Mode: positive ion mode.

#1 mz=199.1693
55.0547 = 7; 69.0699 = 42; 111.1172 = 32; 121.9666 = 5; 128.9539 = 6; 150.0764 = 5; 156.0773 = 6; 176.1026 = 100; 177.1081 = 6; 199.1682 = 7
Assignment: Fragments with one fitting formula: 111.1172 C8H15+, 69.0699 C5H9+, 55.0547 C4H7+. RT 12.5 min.

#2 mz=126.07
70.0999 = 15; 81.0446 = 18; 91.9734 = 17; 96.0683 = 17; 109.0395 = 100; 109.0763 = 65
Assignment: Unassigned. RT 12.5 min.

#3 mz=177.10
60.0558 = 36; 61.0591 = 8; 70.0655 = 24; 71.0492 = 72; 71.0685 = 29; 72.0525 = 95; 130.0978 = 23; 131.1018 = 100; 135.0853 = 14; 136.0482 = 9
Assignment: Fragments with one fitting formula: 130.0978 C5H12N3O+, 71.0492 C4H7O+, 70.0655 C4H8N+. Often a marker: 70.0655 (proline immonium); isomers are possible. RT 12.5 min.

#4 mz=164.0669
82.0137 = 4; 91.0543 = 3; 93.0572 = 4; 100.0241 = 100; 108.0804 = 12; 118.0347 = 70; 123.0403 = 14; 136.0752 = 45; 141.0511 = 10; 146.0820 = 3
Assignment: Probably not a sample metabolite as such: magnesium adduct ion, MgC6H10N3O+. A better scan would help confirm this. Confidence 0.85. RT 12.5 min.

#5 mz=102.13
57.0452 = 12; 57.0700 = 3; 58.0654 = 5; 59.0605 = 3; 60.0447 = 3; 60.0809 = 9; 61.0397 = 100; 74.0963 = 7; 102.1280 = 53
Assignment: Fragments with one fitting formula: 58.0654 C3H8N+. RT 12.5 min.

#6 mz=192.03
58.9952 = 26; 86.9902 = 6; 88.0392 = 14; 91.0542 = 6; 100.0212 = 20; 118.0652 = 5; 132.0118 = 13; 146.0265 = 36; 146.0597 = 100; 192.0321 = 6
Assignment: Unassigned. RT 12.5 min.

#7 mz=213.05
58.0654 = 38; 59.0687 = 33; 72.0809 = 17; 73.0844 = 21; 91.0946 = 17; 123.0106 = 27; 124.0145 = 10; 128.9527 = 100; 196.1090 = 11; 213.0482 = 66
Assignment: Fragments with one fitting formula: 58.0654 C3H8N+. RT 12.5 min.

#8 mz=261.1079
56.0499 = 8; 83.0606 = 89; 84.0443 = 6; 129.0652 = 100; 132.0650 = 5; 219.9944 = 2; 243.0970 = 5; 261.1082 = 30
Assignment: Fragments with one fitting formula: 84.0443 C4H6NO+, 83.0606 C4H7N2+, 56.0499 C3H6N+. RT 12.5 min.

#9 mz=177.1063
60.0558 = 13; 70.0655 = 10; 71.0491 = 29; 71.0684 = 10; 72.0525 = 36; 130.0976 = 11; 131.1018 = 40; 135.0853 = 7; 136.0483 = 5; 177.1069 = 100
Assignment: Ion formula C6H14N3O3+; adduct and structure open. What was isolated is the M+1 isotope of that ion. RT 12.5 min.

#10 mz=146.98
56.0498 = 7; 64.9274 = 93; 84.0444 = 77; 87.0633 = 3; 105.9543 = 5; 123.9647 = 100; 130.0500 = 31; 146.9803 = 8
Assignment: Reads as inorganic or metal-containing ion. A better scan would help confirm this. Confidence 0.68. RT 12.5 min.

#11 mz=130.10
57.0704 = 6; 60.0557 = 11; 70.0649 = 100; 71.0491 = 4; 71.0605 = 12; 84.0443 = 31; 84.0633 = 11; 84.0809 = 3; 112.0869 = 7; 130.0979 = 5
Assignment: Fragments with one fitting formula: 57.0704 C4H9+. RT 12.5 min.

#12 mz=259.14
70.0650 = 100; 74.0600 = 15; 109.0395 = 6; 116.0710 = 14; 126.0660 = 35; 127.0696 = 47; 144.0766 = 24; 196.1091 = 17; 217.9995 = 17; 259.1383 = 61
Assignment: Fragments with one fitting formula: 144.0766 C5H10N3O2+, 126.0660 C5H8N3O+, 116.0710 C5H10NO2+, 109.0395 C5H5N2O+, 74.0600 C3H8NO+, 70.0650 C4H8N+. Often a marker: 70.0650 (proline immonium); isomers are possible. RT 12.5 min.

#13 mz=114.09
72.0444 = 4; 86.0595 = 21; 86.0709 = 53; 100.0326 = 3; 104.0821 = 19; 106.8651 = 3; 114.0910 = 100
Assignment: Fragments with one fitting formula: 86.0709 C3H8N3+, 86.0595 C4H8NO+, 72.0444 C3H6NO+. RT 12.5 min.

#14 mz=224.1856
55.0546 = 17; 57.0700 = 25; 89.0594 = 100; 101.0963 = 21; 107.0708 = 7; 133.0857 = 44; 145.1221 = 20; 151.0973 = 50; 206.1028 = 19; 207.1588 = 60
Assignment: Fragments with one fitting formula: 107.0708 C4H11O3+. RT 12.5 min.

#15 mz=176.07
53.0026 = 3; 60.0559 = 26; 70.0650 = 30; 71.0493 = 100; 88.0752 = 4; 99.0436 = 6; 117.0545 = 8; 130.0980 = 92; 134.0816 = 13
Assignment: Fragments with one fitting formula: 71.0493 C4H7O+, 70.0650 C4H8N+. Often a marker: 70.0650 (proline immonium); isomers are possible. RT 12.5 min.

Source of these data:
Organism or sample type: Homo sapiens
Mass spectrometer: Q Exactive
Run details: clinical group: resistant hypertension patients; extract: chloroform/methanol/water (1:3:1); method: pHILIC, Q Exactive, positive mode MS/MS; material: urine; smoking: ExSmoker
Dataset: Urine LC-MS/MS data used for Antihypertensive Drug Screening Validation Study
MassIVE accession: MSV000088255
